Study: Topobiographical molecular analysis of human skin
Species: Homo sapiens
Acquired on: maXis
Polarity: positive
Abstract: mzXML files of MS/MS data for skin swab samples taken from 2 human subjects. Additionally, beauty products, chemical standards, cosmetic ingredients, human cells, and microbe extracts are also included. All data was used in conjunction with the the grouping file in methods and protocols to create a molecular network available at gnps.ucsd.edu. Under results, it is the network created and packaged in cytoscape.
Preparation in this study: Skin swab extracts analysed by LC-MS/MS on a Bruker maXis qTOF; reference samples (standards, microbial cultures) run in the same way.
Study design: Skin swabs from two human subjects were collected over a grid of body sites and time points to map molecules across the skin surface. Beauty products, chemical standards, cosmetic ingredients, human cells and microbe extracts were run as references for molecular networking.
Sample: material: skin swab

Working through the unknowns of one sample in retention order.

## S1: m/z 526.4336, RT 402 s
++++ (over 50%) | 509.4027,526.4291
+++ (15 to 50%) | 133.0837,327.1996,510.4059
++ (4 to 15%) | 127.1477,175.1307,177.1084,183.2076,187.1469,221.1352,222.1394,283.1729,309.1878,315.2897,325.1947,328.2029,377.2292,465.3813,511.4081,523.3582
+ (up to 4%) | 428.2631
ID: Likely formula C27H56O8 ([M+NH4]+, ion C27H60NO8+). A better scan would help confirm this. Estimated probability 0.80.
Candidates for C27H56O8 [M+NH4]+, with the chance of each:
  CCCCCCCCCCCCCOCCOCCOCCOCCOCCOCCOCCO 16%
  CC(C)CCCCCCCCCCOCCOCCOCCOCCOCCOCCOCCO 12%
  none of these 72%
Peaks:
  526.4291 = C27H60NO8+ precursor
  509.4027 = C27H57O8+ (NH3 lost)
  465.3813 = C25H53O7+ (C2H7NO lost)
  327.1996 = C14H31O8+
  283.1729 = C12H27O7+
  221.1352 = C10H21O5+
  187.1469 = C14H19+
  183.2076 = C13H27+
  175.1307 = C9H19O3+
  127.1477 = C9H19+

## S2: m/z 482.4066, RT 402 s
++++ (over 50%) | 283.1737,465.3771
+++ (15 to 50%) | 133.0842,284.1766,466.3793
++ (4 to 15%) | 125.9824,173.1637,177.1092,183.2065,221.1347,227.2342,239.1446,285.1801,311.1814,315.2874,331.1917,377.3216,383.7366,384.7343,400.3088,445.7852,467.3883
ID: Likely formula C25H52O7 ([M+NH4]+, ion C25H56NO7+). A better scan would help confirm this. Estimated probability 0.84.
Candidates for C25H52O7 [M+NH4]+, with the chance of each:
  CCCCCCCCCCCCCOCCOCCOCCOCCOCCOCCO 27%
  CC(C)CCCCCCCCCCOCCOCCOCCOCCOCCOCCO 12%
  none of these 61%
Peaks:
  465.3771 = C25H53O7+ (NH3 lost)
  377.3216 = C21H45O5+
  283.1737 = C12H27O7+
  227.2342 = C15H31O+
  221.1347 = C10H21O5+

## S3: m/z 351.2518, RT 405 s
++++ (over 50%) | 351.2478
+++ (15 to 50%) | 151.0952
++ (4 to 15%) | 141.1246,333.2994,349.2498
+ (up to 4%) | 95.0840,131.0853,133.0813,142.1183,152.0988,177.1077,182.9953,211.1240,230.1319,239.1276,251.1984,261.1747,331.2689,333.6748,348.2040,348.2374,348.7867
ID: Probably MG 16:1, C19H36O4, as [M+Na]+. Another ion of the same compound would help confirm this. Estimated probability 0.73.
Peaks:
  351.2478 = C19H36NaO4+ precursor
  151.0952 = C6H15O4+
  131.0853 = C10H11+

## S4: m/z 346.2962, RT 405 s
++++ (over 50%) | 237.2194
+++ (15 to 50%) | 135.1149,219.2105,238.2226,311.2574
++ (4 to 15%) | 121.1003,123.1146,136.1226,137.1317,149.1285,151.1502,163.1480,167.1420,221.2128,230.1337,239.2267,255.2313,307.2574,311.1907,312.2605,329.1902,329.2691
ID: Likely formula C19H36O4 ([M+NH4]+, ion C19H40NO4+). Estimated probability 0.94.
Peaks:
  329.2691 = C19H37O4+ (NH3 lost)
  311.2574 = C19H35O3+ (H2O + NH3 lost)
  255.2313 = C16H31O2+ (C3H9NO2 lost)
  237.2194 = C16H29O+
  219.2105 = C16H27+
  167.1420 = C11H19O+
  163.1480 = C12H19+
  137.1317 = C10H17+
  135.1149 = C10H15+
  123.1146 = C9H15+
  121.1003 = C9H13+

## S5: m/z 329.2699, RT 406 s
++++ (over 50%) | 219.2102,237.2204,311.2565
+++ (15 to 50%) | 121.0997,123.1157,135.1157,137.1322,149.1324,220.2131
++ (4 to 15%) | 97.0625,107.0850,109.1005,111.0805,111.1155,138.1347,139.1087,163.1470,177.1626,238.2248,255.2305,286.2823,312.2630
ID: Probably MG 16:1, C19H36O4, as [M+H]+. Estimated probability 0.76.
Peaks:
  311.2565 = C19H35O3+ (H2O lost)
  255.2305 = C16H31O2+ (C3H6O2 lost)
  237.2204 = C16H29O+ (C3H8O3 lost)
  219.2102 = C16H27+
  177.1626 = C13H21+
  163.1470 = C12H19+
  149.1324 = C11H17+
  137.1322 = C10H17+
  135.1157 = C10H15+
  123.1157 = C9H15+
  121.0997 = C9H13+
  111.1155 = C8H15+
  111.0805 = C7H11O+
  109.1005 = C8H13+
  107.0850 = C8H11+
  97.0625 = C6H9O+

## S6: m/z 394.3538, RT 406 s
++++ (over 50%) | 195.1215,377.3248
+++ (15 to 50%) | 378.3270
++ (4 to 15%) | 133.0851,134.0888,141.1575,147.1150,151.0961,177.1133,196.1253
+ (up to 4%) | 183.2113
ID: Likely formula C21H44O5 ([M+NH4]+, ion C21H48NO5+). Estimated probability 0.89.
Candidates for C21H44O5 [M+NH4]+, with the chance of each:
  2-[2-[2-(2-tridecoxyethoxy)ethoxy]ethoxy]ethanol, CCCCCCCCCCCCCOCCOCCOCCOCCO 25%
  2-[2-[2-[2-(11-methyldodecoxy)ethoxy]ethoxy]ethoxy]ethanol, CC(C)CCCCCCCCCCOCCOCCOCCOCCO 3%
  none of these 72%
Peaks:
  377.3248 = C21H45O5+ (NH3 lost)
  195.1215 = C8H19O5+
  151.0961 = C6H15O4+
  147.1150 = C11H15+

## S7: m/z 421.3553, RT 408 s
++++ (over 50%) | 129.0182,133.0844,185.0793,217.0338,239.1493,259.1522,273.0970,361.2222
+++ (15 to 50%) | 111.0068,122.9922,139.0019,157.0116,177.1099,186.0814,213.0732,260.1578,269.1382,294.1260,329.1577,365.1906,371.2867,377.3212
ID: Tentative composition C23H49O6+. A better scan would help confirm this. Much of the strong signal is not assigned to this ion.

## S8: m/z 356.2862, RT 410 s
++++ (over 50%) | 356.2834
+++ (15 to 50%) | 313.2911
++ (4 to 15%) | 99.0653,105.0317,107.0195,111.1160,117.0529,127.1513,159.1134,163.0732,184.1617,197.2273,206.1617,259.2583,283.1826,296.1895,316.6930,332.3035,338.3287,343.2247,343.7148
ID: Tentative composition C21H39O4+. What was isolated is the M+1 isotope of that ion.
